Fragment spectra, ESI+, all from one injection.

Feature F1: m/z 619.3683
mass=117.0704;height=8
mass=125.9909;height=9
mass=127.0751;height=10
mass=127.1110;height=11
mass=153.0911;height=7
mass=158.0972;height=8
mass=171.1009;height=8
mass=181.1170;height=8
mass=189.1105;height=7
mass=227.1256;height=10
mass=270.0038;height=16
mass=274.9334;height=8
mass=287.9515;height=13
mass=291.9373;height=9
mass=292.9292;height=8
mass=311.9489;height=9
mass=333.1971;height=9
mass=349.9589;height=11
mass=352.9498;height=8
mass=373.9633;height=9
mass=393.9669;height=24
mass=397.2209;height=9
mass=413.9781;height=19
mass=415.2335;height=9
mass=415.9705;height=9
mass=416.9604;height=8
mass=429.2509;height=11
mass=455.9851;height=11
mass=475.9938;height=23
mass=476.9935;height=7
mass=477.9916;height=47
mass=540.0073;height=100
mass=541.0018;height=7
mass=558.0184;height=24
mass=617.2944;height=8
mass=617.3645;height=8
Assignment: Fragments with one fitting formula: 158.0972 C11H12N+, 117.0704 C9H9+. Eluted at 5.6 min.

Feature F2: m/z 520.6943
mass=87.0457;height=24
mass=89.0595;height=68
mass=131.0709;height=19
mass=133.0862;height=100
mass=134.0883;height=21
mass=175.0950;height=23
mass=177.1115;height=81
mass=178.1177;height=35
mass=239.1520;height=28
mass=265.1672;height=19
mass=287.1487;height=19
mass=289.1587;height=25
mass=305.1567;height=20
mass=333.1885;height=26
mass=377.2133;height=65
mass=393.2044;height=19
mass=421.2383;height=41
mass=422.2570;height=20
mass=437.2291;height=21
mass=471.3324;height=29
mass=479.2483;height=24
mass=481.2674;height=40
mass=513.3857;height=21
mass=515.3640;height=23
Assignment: Fragments with one fitting formula: 133.0862 C6H13O3+, 131.0709 C6H11O3+, 89.0595 C4H9O2+. Possible markers: 133.0862 (polyethylene glycol unit), 89.0595 (polyethylene glycol unit). Eluted at 8.0 min.

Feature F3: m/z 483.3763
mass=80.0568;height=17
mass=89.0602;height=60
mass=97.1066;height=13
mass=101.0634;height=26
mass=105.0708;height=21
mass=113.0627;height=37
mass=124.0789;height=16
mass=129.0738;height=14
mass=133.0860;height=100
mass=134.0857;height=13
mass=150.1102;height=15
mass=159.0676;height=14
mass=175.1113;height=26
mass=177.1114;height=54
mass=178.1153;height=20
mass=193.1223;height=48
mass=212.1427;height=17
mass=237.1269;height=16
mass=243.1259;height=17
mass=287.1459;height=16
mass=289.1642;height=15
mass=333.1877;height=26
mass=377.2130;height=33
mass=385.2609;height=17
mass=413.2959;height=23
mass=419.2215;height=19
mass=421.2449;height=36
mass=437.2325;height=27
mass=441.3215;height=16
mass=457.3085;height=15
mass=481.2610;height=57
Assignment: Fragments with one fitting formula: 105.0708 C8H9+, 89.0602 C4H9O2+. Possible markers: 89.0602 (polyethylene glycol unit). Eluted at 8.3 min.

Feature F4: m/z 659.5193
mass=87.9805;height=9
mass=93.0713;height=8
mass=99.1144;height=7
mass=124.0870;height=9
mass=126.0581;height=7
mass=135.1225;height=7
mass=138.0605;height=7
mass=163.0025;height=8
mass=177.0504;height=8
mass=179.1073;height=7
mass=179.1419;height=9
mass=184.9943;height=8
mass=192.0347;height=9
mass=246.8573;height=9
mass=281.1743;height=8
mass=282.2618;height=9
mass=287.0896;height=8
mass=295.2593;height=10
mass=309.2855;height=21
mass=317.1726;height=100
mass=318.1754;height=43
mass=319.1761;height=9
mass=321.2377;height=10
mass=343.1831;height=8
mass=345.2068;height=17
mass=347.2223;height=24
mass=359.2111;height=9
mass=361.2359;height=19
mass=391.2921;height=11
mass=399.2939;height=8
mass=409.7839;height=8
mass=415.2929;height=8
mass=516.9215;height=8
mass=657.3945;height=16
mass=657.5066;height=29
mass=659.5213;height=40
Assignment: Tentative composition C39H72NaO6+. Another ion of the same compound would help confirm this. Confidence 0.51. Eluted at 9.8 min.
Peak formulas, by exact mass: 659.5213 C39H72NaO6+ precursor; 347.2223 C21H31O4+; 317.1726 C17H26NaO4+; 295.2593 C17H36NaO2+; 179.1419 C12H19O+; 179.1073 C11H15O2+

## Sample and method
Species: Homo sapiens
Mass spectrometer: maXis
Study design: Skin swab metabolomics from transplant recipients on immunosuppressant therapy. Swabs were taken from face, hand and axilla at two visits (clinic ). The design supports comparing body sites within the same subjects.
Sample: side: Right; clinical group: transplant recipients, chronic illness; treatment: immunosuppressant therapy after organ transplant; extract: methanol 100%; time: lab visit; method: reverse phase C18, ESI positive, maXis Impact HD; material: hand skin swab
Project: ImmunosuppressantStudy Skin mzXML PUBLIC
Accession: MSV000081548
